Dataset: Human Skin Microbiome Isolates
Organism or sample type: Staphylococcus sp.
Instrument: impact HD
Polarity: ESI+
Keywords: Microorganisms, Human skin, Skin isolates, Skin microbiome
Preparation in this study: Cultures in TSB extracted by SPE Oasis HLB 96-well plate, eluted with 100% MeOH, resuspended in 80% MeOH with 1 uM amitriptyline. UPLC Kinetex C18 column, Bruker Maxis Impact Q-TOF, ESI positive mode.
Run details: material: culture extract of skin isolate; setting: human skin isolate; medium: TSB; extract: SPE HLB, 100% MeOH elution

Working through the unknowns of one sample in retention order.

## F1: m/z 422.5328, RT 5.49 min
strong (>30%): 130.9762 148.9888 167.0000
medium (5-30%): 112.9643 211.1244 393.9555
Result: Reads as inorganic or metal-containing ion.

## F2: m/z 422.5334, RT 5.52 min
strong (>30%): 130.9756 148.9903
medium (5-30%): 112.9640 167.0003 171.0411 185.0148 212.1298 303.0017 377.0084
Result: Reads as inorganic or metal-containing ion.

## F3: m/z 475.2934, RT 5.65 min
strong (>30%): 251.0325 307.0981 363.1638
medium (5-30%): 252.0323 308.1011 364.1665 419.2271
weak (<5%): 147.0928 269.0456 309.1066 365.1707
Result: Tentative composition C26H35N8O+. This ion alone may not settle the call. Much of the strong signal is not assigned to this ion.

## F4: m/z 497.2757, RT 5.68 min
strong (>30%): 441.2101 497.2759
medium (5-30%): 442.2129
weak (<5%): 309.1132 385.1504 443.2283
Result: Tentative composition C26H34N8NaO+. A better scan would help confirm this.

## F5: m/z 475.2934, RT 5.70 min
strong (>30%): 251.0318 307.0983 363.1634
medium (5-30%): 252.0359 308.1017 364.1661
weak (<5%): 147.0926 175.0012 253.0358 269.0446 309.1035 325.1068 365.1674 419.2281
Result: Tentative composition C26H35N8O+. This ion alone may not settle the call. Much of the strong signal is not assigned to this ion.

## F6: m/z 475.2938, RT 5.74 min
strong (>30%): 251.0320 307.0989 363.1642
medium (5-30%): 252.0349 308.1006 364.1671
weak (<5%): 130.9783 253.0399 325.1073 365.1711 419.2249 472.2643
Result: Tentative composition C26H35N8O+. This ion alone may not settle the call. Much of the strong signal is not assigned to this ion.

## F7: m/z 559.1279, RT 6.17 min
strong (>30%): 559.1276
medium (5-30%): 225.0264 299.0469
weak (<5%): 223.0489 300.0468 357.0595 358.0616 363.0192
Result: Tentative composition C26H25ClN6NaO3S+. A better scan would help confirm this.
Chance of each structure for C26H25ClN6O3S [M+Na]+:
- N#CCCN(C1CCCC1)S(=O)(=O)c1ccc(Nc2ncc3c(n2)-c2ccc(Cl)cc2NC(=O)C3)cc1: 0.08
- [C-]#[N+]CCN(C1CCCC1)S(=O)(=O)c1ccc(Nc2ncc3c(n2)-c2ccc(Cl)cc2NC(=O)C3)cc1: 0.03
- none of these: 0.89

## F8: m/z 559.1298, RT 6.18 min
strong (>30%): 559.1300 [precursor]
medium (5-30%): 223.0448 224.0472 225.0373 [C14H9OS+] 226.0291 286.9956 299.0486 301.0490 355.0585 357.0597
weak (<5%): 194.9823 227.0221 268.9834 356.0654 373.0885
Result: Tentative composition C26H25ClN6NaO3S+. A better scan would help confirm this.
Chance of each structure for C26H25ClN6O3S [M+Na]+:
- N#CCCN(C1CCCC1)S(=O)(=O)c1ccc(Nc2ncc3c(n2)-c2ccc(Cl)cc2NC(=O)C3)cc1: 0.08
- [C-]#[N+]CCN(C1CCCC1)S(=O)(=O)c1ccc(Nc2ncc3c(n2)-c2ccc(Cl)cc2NC(=O)C3)cc1: 0.03
- none of these: 0.89

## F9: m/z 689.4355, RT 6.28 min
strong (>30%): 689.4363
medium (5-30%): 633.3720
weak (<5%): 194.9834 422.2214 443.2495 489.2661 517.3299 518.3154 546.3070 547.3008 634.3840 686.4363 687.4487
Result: Tentative composition C34H67NaO10P+. A better scan would help confirm this.

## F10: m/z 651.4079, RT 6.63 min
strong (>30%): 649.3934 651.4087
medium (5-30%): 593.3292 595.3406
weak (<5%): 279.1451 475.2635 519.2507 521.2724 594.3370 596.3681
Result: Tentative composition C34H60NaO10+. A better scan would help confirm this.

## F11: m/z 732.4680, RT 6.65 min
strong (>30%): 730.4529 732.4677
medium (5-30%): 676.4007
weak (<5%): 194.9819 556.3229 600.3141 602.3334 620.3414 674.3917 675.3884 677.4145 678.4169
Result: Candidate ion formulas, none certain: C41H66NO10+ (64% of fragment height).

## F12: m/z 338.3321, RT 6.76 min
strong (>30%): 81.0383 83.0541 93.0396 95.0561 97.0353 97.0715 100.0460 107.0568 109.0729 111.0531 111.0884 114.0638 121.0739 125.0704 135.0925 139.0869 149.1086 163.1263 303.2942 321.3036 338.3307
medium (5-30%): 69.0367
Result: Mass differences fit H2O + NH3 to 303.2942.

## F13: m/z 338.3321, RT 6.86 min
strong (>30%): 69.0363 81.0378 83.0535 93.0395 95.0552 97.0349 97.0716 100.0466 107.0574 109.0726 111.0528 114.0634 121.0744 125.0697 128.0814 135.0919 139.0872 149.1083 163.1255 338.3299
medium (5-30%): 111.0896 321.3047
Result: Mass differences fit NH3 to 321.3047. By mass alone: 135.0919 C8H11N2+, 128.0814 C5H10N3O+.

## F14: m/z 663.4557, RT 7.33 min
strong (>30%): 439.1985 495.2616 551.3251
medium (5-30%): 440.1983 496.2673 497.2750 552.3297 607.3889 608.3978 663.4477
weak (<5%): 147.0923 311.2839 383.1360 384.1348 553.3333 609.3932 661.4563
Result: Composition C42H64O4P+; not identified further. A better scan would help confirm this.

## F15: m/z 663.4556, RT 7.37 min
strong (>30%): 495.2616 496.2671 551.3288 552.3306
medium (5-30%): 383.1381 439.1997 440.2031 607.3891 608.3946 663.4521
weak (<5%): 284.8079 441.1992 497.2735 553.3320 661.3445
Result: Composition C42H64O4P+; not identified further. A better scan would help confirm this.

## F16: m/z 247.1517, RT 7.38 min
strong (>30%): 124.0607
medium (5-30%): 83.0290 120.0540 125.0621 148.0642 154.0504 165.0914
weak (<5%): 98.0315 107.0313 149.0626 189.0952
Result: No confident match or formula.

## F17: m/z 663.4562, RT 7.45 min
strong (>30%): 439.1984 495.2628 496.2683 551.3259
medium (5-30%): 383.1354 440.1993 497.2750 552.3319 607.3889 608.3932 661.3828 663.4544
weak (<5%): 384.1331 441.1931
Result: Composition C42H64O4P+; not identified further. A better scan would help confirm this.

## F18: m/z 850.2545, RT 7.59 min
strong (>30%): 299.0502 355.0603 356.0618 359.0189 371.0931
medium (5-30%): 167.0340 [C8H7O4+] 223.0463 225.0270 239.0795 281.0361 284.9970 [C6H7NO12+•] 297.0687 300.0521 301.0479 341.0084 357.0607 [C18H13O8+] 360.0206 [C12H10NO12+] 372.0931 [C15H18NO10+] 373.0857 429.0829 [C21H17O10+] 430.0824 [C13H20NO15+] 445.1161 [C25H19NO7+•]
Result: Tentative composition C42H44NO18+. This ion alone may not settle the call.

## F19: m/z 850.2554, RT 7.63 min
strong (>30%): 299.0511 355.0612 356.0614 [C14H14NO10+] 359.0187 371.0916 [C23H15O5+]
medium (5-30%): 149.0221 167.0340 [C8H7O4+] 223.0468 [C10H9NO5+•] 225.0273 281.0374 284.9984 297.0697 300.0511 [C15H10NO6+] 341.0095 357.0594 [C18H13O8+] 360.0223 361.0163 372.0947 373.0823 429.0817 [C21H17O10+] 430.0864 445.1125 [C22H21O10+]
Result: Tentative composition C42H44NO18+. This ion alone may not settle the call.

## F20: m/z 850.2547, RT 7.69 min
strong (>30%): 299.0503 355.0611 359.0198
medium (5-30%): 167.0334 [C8H7O4+] 223.0470 [C10H9NO5+•] 239.0788 281.0393 284.9969 [C6H7NO12+•] 297.0710 300.0517 341.0084 356.0596 [C11H16O13+•] 357.0560 360.0164 371.0925 [C23H15O5+] 372.0968 373.0875 415.0306 [C19H11O11+] 429.0866 [C14H21O15+] 430.0821 [C13H20NO15+] 431.0816 [C17H19O13+] 445.1143 [C22H21O10+]
Result: Tentative composition C42H44NO18+. This ion alone may not settle the call.

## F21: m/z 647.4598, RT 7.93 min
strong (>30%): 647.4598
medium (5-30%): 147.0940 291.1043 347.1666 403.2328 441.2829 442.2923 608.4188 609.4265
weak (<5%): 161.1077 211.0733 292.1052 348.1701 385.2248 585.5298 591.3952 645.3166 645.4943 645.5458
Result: Mass differences fit C4H8 to 591.3952. By mass alone: 161.1077 C10H13N2+.

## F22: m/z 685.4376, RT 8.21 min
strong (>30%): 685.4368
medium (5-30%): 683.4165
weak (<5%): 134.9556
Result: Composition C42H63NaO4P+; not identified further. This ion alone may not settle the call.
